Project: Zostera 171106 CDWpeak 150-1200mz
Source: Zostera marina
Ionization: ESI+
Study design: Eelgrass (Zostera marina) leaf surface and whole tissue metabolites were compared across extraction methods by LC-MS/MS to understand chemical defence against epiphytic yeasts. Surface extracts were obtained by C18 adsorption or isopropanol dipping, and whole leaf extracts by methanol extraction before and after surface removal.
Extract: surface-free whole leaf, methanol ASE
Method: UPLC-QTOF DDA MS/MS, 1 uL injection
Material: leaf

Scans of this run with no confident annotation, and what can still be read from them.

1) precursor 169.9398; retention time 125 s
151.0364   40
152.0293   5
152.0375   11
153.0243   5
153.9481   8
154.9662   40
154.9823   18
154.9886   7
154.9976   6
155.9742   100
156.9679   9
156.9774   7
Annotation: Likely inorganic or metal-containing ion. A better scan would help confirm this. Confidence 0.78.

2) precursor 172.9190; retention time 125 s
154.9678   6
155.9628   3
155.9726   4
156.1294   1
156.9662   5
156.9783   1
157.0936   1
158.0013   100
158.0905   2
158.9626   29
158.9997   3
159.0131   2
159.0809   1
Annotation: Likely inorganic or metal-containing ion. A better scan would help confirm this. Confidence 0.78.

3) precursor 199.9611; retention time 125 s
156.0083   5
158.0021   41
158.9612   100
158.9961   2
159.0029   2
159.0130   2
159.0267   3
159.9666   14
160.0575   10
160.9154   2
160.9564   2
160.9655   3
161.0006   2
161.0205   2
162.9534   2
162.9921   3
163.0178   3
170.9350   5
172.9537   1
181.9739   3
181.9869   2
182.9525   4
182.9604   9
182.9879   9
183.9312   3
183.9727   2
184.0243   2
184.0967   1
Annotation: Likely inorganic or metal-containing ion. Confidence 0.80.

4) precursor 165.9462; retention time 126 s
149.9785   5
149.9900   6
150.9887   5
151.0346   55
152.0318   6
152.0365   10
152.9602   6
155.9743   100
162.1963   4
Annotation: Likely inorganic or metal-containing ion. A better scan would help confirm this. Confidence 0.71.

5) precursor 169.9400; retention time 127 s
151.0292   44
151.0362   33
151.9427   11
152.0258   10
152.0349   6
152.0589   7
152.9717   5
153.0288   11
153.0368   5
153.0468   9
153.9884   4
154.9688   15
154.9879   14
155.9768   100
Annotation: Likely inorganic or metal-containing ion. Confidence 0.80.

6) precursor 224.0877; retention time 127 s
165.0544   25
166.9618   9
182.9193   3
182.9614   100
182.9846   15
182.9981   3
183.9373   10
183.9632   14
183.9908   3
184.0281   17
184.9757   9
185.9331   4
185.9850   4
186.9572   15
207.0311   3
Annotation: Likely inorganic or metal-containing ion. Confidence 0.80.

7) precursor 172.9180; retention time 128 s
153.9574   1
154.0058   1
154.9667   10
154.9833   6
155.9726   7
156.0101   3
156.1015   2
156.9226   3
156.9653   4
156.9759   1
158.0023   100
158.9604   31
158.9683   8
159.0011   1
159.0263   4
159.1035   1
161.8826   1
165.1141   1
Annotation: Likely inorganic or metal-containing ion. Confidence 0.80.

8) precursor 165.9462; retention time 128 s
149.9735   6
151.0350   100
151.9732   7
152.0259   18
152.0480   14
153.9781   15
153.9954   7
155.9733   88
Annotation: Likely inorganic or metal-containing ion. A better scan would help confirm this. Confidence 0.78.

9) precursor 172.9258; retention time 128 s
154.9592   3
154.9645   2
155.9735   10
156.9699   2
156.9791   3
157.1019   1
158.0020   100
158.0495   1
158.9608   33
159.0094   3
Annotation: Likely inorganic or metal-containing ion. A better scan would help confirm this. Confidence 0.78.

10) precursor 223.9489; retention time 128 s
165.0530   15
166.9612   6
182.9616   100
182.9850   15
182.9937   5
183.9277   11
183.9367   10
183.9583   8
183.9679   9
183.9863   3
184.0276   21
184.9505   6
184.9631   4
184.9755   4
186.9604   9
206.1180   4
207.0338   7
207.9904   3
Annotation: Likely inorganic or metal-containing ion. Confidence 0.80.

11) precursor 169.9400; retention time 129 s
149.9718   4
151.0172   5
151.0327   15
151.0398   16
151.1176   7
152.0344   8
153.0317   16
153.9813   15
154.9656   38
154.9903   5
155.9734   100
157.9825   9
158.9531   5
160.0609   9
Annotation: Likely inorganic or metal-containing ion. A better scan would help confirm this. Confidence 0.78.

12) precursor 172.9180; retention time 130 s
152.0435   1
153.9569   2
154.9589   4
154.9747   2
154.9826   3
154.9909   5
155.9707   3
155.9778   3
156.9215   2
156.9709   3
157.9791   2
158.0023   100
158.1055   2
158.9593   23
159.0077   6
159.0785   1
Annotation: Likely inorganic or metal-containing ion. A better scan would help confirm this. Confidence 0.78.

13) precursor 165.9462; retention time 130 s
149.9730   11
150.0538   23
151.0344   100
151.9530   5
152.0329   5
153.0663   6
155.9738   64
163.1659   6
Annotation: Likely inorganic or metal-containing ion. A better scan would help confirm this. Confidence 0.78.

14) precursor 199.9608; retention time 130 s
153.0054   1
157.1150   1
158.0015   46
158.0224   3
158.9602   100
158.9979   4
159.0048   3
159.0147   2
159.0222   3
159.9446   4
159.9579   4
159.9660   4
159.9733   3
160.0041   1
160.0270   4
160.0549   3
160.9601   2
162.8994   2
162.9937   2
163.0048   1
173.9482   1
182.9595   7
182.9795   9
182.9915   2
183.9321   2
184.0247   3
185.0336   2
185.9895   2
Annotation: Likely inorganic or metal-containing ion. Confidence 0.80.

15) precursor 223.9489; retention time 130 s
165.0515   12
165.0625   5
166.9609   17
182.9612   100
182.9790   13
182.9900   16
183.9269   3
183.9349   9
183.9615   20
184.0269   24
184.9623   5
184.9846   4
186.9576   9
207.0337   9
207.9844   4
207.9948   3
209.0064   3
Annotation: Likely inorganic or metal-containing ion. Confidence 0.80.

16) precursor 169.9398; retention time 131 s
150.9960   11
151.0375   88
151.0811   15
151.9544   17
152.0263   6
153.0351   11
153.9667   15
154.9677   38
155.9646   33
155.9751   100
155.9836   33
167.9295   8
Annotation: Likely inorganic or metal-containing ion. A better scan would help confirm this. Confidence 0.78.

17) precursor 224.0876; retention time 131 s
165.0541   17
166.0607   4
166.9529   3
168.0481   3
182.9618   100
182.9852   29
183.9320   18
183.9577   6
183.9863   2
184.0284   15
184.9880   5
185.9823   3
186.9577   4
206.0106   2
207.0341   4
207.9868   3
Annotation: Likely inorganic or metal-containing ion. Confidence 0.80.

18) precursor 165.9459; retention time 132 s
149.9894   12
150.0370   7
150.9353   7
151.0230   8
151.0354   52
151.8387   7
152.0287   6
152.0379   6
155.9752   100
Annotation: Likely inorganic or metal-containing ion. Confidence 0.80.

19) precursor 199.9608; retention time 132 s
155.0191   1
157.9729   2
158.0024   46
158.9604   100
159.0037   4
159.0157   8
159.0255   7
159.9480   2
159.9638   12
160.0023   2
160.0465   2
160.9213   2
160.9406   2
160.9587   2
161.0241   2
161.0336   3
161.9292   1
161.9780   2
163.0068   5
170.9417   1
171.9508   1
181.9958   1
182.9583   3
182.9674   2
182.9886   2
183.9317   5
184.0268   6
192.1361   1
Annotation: Likely inorganic or metal-containing ion. Confidence 0.80.
